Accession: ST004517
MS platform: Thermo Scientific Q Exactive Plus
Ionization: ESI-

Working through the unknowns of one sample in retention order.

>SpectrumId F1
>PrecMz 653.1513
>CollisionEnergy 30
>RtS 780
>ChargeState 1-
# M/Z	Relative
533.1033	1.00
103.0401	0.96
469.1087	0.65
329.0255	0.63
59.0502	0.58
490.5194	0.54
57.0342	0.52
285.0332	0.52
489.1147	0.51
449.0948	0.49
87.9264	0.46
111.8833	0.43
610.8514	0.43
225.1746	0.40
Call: Ion formula probably C32H29O15-. This scan alone may not settle the call. (p = 0.83).
Assigned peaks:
  57.0342 C3H5O-
  59.0502 C3H7O-
  103.0401 C4H7O3-
  449.0948 C17H21O14-
  469.1087 C31H17O5-

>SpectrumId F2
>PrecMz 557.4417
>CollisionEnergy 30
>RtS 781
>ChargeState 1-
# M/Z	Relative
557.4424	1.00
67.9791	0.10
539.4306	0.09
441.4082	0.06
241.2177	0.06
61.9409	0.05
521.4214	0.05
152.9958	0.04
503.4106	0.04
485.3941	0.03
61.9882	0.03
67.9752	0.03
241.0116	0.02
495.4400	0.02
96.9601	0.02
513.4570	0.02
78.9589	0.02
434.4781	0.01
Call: Neutral losses: H2O to 539.4306, 2 H2O to 521.4214, 3 H2O to 503.4106.

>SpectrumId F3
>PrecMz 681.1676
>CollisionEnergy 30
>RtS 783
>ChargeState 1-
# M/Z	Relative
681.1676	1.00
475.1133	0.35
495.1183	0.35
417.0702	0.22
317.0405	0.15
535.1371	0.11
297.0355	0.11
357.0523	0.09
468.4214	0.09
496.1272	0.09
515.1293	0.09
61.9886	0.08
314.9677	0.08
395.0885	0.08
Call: Candidate ion formulas, none certain: C24H34N4O17P- 0.12.
